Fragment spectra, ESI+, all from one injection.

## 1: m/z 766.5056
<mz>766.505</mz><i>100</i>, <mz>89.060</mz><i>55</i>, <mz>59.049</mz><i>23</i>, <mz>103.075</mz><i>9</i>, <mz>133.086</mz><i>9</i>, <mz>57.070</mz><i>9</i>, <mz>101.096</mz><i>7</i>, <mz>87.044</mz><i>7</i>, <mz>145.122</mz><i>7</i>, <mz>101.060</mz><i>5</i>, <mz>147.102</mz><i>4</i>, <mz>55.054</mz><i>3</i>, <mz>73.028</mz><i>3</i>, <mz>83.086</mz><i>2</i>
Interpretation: Small ions: 101.060 C5H9O2+, 89.060 C4H9O2+, 87.044 C4H7O2+, 59.049 C3H7O+, 57.070 C4H9+, 55.054 C4H7+. Often a marker: 89.060 (polyethylene glycol unit); isomers are possible. RT 1218 s.

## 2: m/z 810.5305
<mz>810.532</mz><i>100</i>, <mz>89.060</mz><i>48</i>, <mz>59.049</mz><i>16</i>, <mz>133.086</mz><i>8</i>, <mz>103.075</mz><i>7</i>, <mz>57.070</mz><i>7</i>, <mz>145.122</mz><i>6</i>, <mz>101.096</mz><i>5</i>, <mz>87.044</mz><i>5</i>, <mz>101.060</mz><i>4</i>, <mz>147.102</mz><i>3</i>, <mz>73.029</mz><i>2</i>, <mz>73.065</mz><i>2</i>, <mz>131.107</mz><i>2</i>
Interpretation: Small ions: 89.060 C4H9O2+, 87.044 C4H7O2+, 59.049 C3H7O+, 57.070 C4H9+. Often a marker: 89.060 (polyethylene glycol unit); isomers are possible. RT 1214 s.

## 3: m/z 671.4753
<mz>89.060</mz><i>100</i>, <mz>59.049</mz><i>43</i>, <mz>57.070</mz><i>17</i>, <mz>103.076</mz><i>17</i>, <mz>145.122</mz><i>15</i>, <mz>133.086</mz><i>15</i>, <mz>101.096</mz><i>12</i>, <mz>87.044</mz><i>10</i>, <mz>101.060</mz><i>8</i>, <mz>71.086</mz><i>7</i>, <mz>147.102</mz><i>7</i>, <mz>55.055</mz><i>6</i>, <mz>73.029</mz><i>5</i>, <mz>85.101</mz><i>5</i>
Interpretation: Small ions: 89.060 C4H9O2+, 87.044 C4H7O2+, 85.101 C6H13+, 73.029 C3H5O2+, 71.086 C5H11+, 59.049 C3H7O+, 57.070 C4H9+, 55.055 C4H7+. Often a marker: 89.060 (polyethylene glycol unit); isomers are possible. Formula candidates: C37H67O10+, score 0.25. RT 1216 s.

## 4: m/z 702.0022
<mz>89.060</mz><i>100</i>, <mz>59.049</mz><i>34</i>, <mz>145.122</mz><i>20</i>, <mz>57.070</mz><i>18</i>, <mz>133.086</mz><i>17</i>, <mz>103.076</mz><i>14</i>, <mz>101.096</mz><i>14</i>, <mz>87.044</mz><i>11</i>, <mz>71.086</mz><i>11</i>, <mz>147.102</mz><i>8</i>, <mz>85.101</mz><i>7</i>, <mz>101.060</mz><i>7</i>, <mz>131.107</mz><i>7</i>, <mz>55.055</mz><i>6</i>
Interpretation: Small ions: 101.060 C5H9O2+, 89.060 C4H9O2+, 87.044 C4H7O2+, 85.101 C6H13+, 71.086 C5H11+, 59.049 C3H7O+, 57.070 C4H9+, 55.055 C4H7+. Often a marker: 89.060 (polyethylene glycol unit); isomers are possible. RT 1214 s.

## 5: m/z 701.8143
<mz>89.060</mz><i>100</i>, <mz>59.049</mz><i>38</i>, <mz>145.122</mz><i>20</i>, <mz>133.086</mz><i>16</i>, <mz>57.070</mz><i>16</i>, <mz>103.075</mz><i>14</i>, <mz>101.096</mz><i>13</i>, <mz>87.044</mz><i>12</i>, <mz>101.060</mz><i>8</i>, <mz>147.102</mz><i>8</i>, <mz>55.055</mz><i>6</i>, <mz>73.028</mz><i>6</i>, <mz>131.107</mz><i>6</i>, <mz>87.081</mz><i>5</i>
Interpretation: Small ions: 89.060 C4H9O2+, 87.044 C4H7O2+, 73.028 C3H5O2+, 59.049 C3H7O+, 57.070 C4H9+, 55.055 C4H7+. Often a marker: 89.060 (polyethylene glycol unit); isomers are possible. RT 1215 s.

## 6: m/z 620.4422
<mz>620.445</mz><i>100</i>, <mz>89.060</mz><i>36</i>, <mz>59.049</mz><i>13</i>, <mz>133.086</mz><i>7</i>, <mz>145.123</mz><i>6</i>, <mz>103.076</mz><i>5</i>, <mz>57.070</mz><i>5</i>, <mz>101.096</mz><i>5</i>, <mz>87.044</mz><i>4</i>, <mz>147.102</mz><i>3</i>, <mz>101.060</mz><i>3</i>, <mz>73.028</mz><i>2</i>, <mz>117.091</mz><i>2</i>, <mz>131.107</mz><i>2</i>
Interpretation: Small ions: 131.107 C7H15O2+, 101.096 C6H13O+, 101.060 C5H9O2+, 89.060 C4H9O2+, 87.044 C4H7O2+, 73.028 C3H5O2+, 59.049 C3H7O+, 57.070 C4H9+. Often a marker: 89.060 (polyethylene glycol unit); isomers are possible. RT 1217 s.

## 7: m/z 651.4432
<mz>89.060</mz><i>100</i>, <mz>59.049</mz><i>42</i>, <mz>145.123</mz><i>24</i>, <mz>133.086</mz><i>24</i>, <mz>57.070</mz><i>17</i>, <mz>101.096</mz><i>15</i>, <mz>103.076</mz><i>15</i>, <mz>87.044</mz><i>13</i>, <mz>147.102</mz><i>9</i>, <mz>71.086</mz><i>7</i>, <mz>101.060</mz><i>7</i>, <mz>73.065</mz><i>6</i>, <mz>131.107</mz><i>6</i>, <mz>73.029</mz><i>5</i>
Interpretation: Small ions: 103.076 C5H11O2+, 101.060 C5H9O2+, 89.060 C4H9O2+, 87.044 C4H7O2+, 73.029 C3H5O2+, 71.086 C5H11+, 59.049 C3H7O+, 57.070 C4H9+. Often a marker: 89.060 (polyethylene glycol unit); isomers are possible. Formula candidates: C35H64NaO9+, score 0.17; C37H63O9+, score 0.08. RT 1217 s.

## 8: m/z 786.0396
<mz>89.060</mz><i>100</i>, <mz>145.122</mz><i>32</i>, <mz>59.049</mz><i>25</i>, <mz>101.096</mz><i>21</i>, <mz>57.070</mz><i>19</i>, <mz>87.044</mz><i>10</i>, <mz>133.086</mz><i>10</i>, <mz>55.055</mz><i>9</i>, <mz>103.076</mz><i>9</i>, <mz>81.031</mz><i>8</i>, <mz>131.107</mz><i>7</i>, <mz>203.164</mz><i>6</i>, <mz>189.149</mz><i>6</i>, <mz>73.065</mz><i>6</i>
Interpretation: Small ions: 89.060 C4H9O2+, 87.044 C4H7O2+, 59.049 C3H7O+, 57.070 C4H9+, 55.055 C4H7+. Often a marker: 89.060 (polyethylene glycol unit); isomers are possible. RT 1217 s.

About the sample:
MS platform: Q Exactive HF
Preparation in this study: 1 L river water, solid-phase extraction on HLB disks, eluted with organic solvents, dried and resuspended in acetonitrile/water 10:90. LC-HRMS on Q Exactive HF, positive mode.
Method: LC-HRMS Q Exactive HF, positive mode
Material: river surface water
Setting: river, Luxembourg monitoring
Extract: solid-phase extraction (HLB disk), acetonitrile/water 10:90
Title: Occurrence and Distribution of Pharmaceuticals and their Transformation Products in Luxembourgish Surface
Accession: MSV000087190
